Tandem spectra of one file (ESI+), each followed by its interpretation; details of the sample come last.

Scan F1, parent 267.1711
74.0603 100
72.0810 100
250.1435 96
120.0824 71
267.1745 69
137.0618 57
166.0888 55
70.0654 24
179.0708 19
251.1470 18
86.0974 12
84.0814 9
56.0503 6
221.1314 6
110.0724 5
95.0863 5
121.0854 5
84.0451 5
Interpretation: Precursor loses NH3 to 250.1435. Low-mass fragments fit 74.0603 C3H8NO+, 72.0810 C4H10N+, 70.0654 C4H8N+. Possible markers: 70.0654 (proline immonium). Formula candidates: C14H23N2O3+ (66% of fragment height). If right, neutral C14H22N2O3, [M+H]+. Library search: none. RT 1.0 min.

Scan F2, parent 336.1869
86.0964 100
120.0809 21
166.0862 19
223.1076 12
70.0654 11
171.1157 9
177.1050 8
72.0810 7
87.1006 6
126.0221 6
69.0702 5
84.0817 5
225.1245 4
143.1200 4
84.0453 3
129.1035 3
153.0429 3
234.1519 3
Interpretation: Low-mass fragments fit 120.0809 C8H10N+, 86.0964 C5H12N+, 70.0654 C4H8N+. Possible markers: 120.0809 (phenylalanine immonium), 86.0964 (leucine or isoleucine immonium). No formula scored well. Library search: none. RT 2.4 min.

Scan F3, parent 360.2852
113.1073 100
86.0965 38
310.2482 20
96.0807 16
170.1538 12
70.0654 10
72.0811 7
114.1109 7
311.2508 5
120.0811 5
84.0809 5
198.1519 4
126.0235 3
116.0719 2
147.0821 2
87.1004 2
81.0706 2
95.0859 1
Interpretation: Low-mass fragments fit 113.1073 C6H13N2+, 96.0807 C6H10N+, 86.0965 C5H12N+. Possible markers: 86.0965 (leucine or isoleucine immonium). Formula candidates: C18H38N3O4+ (77% of fragment height). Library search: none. RT 2.5 min.

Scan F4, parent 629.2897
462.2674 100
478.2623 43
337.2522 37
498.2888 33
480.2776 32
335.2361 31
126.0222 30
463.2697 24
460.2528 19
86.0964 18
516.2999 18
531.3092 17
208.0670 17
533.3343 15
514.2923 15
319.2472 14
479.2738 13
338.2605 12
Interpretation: Low-mass fragments fit 86.0964 C5H12N+. Possible markers: 86.0964 (leucine or isoleucine immonium). No formula scored well. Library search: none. RT 3.2 min.

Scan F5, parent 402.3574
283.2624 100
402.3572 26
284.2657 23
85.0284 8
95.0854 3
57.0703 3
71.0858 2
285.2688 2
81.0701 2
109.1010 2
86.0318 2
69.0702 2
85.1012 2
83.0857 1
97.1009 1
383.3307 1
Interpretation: Tentatively 2-hexadecanoyloxyethyl-bis(2-hydroxyethyl)-methylazanium, CCCCCCCCCCCCCCCC(=O)OCC[N+](C)(CCO)CCO or a related isomer (C23H48NO4, [M]+). RT 5.2 min.
Candidates, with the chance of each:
  2-hexadecanoyloxyethyl-bis(2-hydroxyethyl)-methylazanium, CCCCCCCCCCCCCCCC(=O)OCC[N+](C)(CCO)CCO as [M]+, p=69%
  2-[2-[2-(methylamino)ethoxy]ethoxy]ethyl hexadecanoate, CCCCCCCCCCCCCCCC(=O)OCCOCCOCCNC as [M+H]+, p=5%
  not listed, p=26%

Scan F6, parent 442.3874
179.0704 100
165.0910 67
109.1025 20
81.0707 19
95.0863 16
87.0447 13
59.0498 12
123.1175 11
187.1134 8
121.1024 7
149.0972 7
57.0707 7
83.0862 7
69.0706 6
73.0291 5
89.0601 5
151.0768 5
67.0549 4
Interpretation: Low-mass fragments fit 95.0863 C7H11+, 87.0447 C4H7O2+, 81.0707 C6H9+. No formula scored well. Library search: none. RT 5.6 min.

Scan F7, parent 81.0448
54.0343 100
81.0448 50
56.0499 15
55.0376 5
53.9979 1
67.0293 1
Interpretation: Precursor loses HCN to 54.0343. C4H5N2+; most likely C4H4N2 as [M+H]+. No structure assigned. RT 7.8 min.
Candidates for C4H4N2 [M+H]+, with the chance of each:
  Pyrimidine, c1cncnc1, p=11%
  Pyrazine, c1cnccn1, p=11%
  Pyridazine, c1ccnnc1, p=11%
  not listed, p=67%

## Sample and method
Organism: Mus musculus
Mass spectrometer: Q-Exactive
Preparation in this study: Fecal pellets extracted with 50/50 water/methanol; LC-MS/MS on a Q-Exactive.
Sample: medium: high-fat diet; setting: In chamber; time: collection 8; material: feces; extract: 50/50 water/methanol; treatment: intermittent hypoxia (IHH); genotype: LDLR knockout; dose: 8 weeks; cage: 2; latitude and longitude as deposited: 32.84 N, 117.26 W
Data set: Mouse Fecal Metabolites
Keywords: Mouse, Fecal, Feces
